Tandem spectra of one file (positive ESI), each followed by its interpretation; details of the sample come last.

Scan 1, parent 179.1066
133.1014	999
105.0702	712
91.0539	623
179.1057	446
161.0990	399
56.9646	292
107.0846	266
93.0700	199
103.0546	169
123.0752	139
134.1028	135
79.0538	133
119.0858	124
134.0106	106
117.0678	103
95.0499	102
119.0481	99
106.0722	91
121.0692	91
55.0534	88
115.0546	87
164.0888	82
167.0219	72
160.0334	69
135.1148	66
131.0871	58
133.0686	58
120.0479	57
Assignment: Likely formula C11H14O2 ([M+H]+, ion C11H15O2+). It comes off at 6.0 min.
Peak assignments: m/z 55.0534 C4H7+; m/z 79.0538 C6H7+; m/z 91.0539 C7H7+; m/z 93.0700 C7H9+; m/z 95.0499 C6H7O+; m/z 103.0546 C8H7+; m/z 105.0702 C8H9+; m/z 107.0846 C8H11+; m/z 115.0546 C9H7+; m/z 119.0858 C9H11+; m/z 133.1014 C10H13+; m/z 179.1057 precursor

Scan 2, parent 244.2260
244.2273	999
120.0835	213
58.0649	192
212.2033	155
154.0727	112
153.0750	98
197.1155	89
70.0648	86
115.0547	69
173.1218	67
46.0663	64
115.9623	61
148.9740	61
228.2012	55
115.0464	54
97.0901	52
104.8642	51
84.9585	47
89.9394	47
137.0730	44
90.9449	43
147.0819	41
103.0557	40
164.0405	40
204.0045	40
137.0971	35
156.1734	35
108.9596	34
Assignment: Best ion formula, uncertain: C14H30NO2+. It comes off at 6.3 min.

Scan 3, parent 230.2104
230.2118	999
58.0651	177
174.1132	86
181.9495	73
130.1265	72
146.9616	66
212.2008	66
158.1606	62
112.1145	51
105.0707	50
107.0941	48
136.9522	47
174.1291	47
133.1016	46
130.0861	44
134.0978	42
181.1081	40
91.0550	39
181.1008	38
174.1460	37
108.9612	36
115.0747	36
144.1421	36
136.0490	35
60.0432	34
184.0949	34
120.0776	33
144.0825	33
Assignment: Best ion formula, uncertain: C13H28NO2+. It comes off at 6.0 min.

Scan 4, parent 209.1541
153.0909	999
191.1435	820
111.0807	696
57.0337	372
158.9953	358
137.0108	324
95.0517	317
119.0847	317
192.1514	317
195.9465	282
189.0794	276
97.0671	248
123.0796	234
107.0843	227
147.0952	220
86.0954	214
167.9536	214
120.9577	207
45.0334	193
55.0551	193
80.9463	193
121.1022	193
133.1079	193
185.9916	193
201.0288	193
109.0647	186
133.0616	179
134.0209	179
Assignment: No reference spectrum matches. No confident formula. Neutral losses: H2O to 191.1435, C4H8 to 153.0909. By mass alone: 121.1022 C9H13+, 119.0847 C9H11+, 111.0807 C7H11O+, 57.0337 C3H5O+, 55.0551 C4H7+, 45.0334 C2H5O+. It comes off at 6.8 min.

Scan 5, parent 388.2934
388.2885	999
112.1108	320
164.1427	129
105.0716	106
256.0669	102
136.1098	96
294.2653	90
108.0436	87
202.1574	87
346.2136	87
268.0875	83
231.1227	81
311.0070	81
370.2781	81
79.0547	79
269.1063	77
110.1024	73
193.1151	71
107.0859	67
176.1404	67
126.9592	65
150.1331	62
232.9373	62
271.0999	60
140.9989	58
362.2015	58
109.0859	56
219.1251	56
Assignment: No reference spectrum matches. No confident formula. By mass alone: 164.1427 C11H18N+, 107.0859 C8H11+, 79.0547 C6H7+. It comes off at 6.7 min.

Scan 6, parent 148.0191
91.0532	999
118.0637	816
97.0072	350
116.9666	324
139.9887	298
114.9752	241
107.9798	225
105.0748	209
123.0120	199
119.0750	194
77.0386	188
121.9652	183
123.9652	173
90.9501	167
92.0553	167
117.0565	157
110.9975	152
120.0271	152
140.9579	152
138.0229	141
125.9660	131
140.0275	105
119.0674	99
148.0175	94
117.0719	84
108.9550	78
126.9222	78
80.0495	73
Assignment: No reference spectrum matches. No confident formula. It comes off at 6.5 min.

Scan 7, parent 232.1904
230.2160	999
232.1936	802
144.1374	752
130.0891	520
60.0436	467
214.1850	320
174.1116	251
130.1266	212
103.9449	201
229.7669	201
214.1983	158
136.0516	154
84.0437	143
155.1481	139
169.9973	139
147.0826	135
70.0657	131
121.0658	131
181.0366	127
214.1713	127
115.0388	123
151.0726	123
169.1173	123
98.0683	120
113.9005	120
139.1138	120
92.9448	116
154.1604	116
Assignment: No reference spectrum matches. No confident formula. By mass alone: 70.0657 C4H8N+, 60.0436 C2H6NO+. It comes off at 6.1 min.

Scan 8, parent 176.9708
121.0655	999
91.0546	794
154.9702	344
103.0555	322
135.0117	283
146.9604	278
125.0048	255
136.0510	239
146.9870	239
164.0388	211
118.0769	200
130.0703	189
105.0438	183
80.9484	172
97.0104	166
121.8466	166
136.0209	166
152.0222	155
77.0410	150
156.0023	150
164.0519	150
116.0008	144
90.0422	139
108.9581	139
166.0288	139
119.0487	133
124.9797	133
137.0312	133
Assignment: Best ion formula, uncertain: CH7O6P2+. Some main peaks are unassigned, so the spectrum may be mixed. It comes off at 5.8 min.

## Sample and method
Sample origin: Dictyotales
MS platform: UHPLC-ESI-MS qTof
Preparation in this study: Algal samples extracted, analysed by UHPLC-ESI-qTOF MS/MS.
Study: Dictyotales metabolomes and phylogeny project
